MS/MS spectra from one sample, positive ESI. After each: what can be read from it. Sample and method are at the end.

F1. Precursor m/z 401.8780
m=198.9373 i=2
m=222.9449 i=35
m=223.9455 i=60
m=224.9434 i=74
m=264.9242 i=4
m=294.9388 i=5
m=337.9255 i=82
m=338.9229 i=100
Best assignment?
Likely inorganic or metal-containing ion. (p = 0.80). RT 0.4 min.

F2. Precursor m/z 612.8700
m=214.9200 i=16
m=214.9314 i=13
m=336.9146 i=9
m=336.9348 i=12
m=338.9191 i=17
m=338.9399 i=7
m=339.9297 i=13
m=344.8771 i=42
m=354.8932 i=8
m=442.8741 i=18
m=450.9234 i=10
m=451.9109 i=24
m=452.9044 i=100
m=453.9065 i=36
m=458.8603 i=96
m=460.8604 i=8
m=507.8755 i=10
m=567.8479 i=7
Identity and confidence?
Likely inorganic or metal-containing ion. (p = 0.65). RT 0.4 min.

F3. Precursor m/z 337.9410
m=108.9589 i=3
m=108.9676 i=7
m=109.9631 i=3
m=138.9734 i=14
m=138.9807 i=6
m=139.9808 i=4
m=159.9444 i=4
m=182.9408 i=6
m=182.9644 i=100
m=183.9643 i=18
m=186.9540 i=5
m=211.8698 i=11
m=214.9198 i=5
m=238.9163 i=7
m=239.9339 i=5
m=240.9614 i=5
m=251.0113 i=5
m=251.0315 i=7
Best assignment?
Likely inorganic or metal-containing ion. (p = 0.65). RT 0.4 min.

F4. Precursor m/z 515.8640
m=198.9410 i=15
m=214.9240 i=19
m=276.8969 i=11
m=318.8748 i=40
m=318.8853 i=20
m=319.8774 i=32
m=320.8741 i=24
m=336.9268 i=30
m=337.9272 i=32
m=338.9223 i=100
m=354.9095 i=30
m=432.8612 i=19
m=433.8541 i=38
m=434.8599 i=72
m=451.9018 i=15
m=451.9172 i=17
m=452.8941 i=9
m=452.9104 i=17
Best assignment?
Likely inorganic or metal-containing ion. (p = 0.65). RT 0.4 min.

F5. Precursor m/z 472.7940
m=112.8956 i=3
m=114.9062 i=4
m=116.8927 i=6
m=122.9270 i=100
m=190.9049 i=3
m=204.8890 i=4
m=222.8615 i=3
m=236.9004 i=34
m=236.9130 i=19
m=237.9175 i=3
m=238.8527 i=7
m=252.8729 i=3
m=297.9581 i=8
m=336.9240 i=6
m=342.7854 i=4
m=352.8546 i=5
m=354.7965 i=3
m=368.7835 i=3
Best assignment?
Likely inorganic or metal-containing ion. (p = 0.65). RT 0.4 min.

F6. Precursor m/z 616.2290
m=85.0302 i=13
m=97.0296 i=9 "C5H5O2+"
m=115.0448 i=11
m=127.0384 i=28
m=129.0545 i=22 "C6H9O3+"
m=132.0670 i=33 "C5H10NO3+"
m=133.0508 i=87
m=150.0795 i=23 "C5H13ClN3+"
m=171.0653 i=70
m=171.0758 i=11
m=174.0770 i=11
m=183.0675 i=9
m=186.0731 i=9
m=189.0769 i=100
m=189.0895 i=14
m=190.0791 i=8
m=296.1415 i=13
m=553.1659 i=9
Identity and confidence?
Best ion formula, uncertain: C28H35ClN7O7+. Class: Benzene and substituted derivatives. (p = 0.75). RT 0.5 min.
Possible structures for C28H31ClN6O7 [M+NH4]+ (probability): losartan n2-glucuronide, CCCCc1nc(Cl)c(CO)n1Cc1ccc(-c2ccccc2-c2nnn(C3OC(C(=O)O)C(O)C(O)C3O)n2)cc1 (30%) | something else (70%)

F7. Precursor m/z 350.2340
m=93.0678 i=11
m=108.0963 i=6
m=121.0991 i=9
m=142.0809 i=7
m=147.1273 i=8
m=163.1096 i=6
m=173.1298 i=19
m=173.1381 i=8
m=191.1422 i=14 "C13H19O+ loss of C7H13NO3"
m=191.1527 i=19
m=290.2477 i=100
m=290.2567 i=36
m=291.2485 i=24
m=291.2628 i=26
m=292.1127 i=8
m=317.1924 i=7
m=332.2068 i=10
m=333.2055 i=7 "C20H29O4+ loss of NH3"
Best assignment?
Best ion formula, uncertain: C20H32NO4+. (p = 0.51). RT 5.5 min.

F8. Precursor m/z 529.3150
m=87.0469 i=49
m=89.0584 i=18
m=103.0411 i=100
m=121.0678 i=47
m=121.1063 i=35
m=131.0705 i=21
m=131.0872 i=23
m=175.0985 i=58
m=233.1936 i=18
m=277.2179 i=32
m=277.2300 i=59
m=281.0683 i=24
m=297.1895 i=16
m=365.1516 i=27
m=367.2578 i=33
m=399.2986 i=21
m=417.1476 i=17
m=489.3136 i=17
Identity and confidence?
Best ion formula, uncertain: C31H45O7+. This ion alone may not settle the call. Much of the strong signal is not assigned to this ion. RT 9.6 min.

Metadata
Source given for the study: cover crops
Preparation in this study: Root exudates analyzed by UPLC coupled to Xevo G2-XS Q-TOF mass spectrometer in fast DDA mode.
Sample: material: root exudate
Dataset: CoverCrop RootExudates LCMS/MS DDA
Repository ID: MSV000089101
